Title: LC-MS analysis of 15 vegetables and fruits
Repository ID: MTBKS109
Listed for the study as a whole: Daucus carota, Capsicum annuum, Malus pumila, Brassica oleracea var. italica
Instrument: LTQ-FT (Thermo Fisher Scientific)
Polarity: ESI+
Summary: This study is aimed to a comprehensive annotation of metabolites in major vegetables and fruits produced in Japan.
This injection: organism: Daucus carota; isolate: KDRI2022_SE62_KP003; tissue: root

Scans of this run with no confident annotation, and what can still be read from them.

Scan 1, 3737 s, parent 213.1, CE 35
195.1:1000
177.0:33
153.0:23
Best ion formula, uncertain: C12H21O3+. This spectrum alone may not be enough to confirm it.

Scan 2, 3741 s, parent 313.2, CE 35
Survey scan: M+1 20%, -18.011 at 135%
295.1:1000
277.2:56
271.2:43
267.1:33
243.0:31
Best ion formula, uncertain: C18H33O4+. This spectrum alone may not be enough to confirm it.

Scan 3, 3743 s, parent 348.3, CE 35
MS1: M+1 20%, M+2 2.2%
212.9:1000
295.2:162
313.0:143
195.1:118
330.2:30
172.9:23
Best ion formula, uncertain: C18H38NO5+. This spectrum alone may not be enough to confirm it.

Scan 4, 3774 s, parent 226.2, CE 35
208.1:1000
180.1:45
Best ion formula, uncertain: C13H24NO2+. This spectrum alone may not be enough to confirm it.

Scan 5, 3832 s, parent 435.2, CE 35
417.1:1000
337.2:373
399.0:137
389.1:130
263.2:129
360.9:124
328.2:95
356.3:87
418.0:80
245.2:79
Best ion formula, uncertain: C21H40O7P+. This spectrum alone may not be enough to confirm it.

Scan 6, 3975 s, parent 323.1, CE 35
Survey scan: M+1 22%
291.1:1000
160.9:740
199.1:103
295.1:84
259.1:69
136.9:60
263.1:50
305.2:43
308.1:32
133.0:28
Best ion formula, uncertain: C15H19N2O6+. This spectrum alone may not be enough to confirm it.

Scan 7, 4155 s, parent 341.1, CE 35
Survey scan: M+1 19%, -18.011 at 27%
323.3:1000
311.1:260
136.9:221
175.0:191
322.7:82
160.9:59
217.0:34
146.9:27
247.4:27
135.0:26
Best ion formula, uncertain: C20H21O5+. This spectrum alone may not be enough to confirm it.

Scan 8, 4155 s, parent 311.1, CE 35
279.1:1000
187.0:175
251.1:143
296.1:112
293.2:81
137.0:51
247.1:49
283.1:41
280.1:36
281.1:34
Best ion formula, uncertain: C11H23N2O6S+. This spectrum alone may not be enough to confirm it.

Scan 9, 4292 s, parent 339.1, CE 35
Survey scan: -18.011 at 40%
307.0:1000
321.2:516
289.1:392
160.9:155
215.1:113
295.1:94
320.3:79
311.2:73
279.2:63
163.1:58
Best ion formula, uncertain: C20H19O5+. This spectrum alone may not be enough to confirm it.

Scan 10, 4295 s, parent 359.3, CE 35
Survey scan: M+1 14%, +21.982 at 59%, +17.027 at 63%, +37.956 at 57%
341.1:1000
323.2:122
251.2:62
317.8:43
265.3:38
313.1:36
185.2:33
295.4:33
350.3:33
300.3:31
Best ion formula, uncertain: C23H35O3+. This spectrum alone may not be enough to confirm it.

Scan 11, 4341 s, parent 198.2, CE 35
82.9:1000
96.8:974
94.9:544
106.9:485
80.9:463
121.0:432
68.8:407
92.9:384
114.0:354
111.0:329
Best ion formula, uncertain: C12H24NO+. This spectrum alone may not be enough to confirm it.

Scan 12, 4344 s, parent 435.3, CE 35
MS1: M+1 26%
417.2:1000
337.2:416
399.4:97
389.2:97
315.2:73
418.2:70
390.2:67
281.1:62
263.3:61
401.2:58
Best ion formula, uncertain: C21H40O7P+. This spectrum alone may not be enough to confirm it.

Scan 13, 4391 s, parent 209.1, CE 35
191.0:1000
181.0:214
Best ion formula, uncertain: C11H13O4+. This spectrum alone may not be enough to confirm it.

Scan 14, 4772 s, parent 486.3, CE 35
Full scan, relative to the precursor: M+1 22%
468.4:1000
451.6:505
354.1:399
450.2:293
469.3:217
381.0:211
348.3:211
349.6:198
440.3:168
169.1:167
Best ion formula, uncertain: C22H40N5O7+. This spectrum alone may not be enough to confirm it.

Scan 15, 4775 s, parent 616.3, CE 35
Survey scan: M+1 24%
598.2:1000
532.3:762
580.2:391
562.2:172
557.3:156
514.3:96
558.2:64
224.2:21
Best ion formula, uncertain: C27H55NO12P+. This spectrum alone may not be enough to confirm it.

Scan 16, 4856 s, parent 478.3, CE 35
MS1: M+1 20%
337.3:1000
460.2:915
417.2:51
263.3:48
Best ion formula, uncertain: C23H45NO7P+. This spectrum alone may not be enough to confirm it.

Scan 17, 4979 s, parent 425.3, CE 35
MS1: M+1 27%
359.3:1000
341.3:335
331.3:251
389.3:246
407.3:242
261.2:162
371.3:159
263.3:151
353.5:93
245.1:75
Best ion formula, uncertain: C24H41O6+. This spectrum alone may not be enough to confirm it.

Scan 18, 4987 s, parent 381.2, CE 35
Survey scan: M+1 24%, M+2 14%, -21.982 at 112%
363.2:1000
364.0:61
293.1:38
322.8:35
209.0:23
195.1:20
Best ion formula, uncertain: C25H33O3+. This spectrum alone may not be enough to confirm it.

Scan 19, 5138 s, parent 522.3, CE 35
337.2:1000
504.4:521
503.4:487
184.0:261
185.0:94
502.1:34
Best ion formula, uncertain: C24H45NO9P+. This spectrum alone may not be enough to confirm it.

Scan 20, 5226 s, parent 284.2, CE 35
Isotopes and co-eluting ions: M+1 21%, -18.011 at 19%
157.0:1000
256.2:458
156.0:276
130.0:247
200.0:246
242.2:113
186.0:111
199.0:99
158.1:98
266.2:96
Best ion formula, uncertain: C19H26NO+. This spectrum alone may not be enough to confirm it.

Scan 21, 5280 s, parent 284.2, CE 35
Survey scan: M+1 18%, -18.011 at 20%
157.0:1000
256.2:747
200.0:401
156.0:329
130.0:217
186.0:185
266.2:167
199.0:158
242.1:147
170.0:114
Best ion formula, uncertain: C19H26NO+. This spectrum alone may not be enough to confirm it.

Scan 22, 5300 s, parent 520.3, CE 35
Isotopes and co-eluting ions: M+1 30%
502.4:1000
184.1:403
Best ion formula, uncertain: C26H51NO7P+. This spectrum alone may not be enough to confirm it.

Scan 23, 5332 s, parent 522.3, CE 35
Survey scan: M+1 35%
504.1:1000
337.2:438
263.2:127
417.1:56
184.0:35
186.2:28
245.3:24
Best ion formula, uncertain: C24H45NO9P+. This spectrum alone may not be enough to confirm it.

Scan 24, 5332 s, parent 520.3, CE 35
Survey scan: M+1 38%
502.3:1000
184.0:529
Best ion formula, uncertain: C26H51NO7P+. This spectrum alone may not be enough to confirm it.

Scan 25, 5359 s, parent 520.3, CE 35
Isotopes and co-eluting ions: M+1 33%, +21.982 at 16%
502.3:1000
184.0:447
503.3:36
Best ion formula, uncertain: C26H51NO7P+. This spectrum alone may not be enough to confirm it.

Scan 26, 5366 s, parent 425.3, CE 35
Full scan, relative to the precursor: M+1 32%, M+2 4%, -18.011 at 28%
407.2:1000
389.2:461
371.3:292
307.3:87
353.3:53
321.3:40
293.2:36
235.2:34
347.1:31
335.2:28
Best ion formula, uncertain: C24H41O6+. This spectrum alone may not be enough to confirm it.

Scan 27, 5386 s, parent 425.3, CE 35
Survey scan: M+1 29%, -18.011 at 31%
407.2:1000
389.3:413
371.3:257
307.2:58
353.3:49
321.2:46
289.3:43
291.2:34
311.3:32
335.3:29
Best ion formula, uncertain: C24H41O6+. This spectrum alone may not be enough to confirm it.

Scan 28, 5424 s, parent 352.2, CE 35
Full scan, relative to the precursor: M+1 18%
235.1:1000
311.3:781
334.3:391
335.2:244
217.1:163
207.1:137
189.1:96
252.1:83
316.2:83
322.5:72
Best ion formula, uncertain: C20H34NO4+. This spectrum alone may not be enough to confirm it.

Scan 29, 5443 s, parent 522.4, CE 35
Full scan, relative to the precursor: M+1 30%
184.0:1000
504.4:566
Best ion formula, uncertain: C26H53NO7P+. This spectrum alone may not be enough to confirm it.

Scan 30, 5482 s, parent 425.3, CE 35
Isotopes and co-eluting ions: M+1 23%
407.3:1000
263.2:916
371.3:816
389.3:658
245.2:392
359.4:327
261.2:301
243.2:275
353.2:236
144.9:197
Best ion formula, uncertain: C24H41O6+. This spectrum alone may not be enough to confirm it.
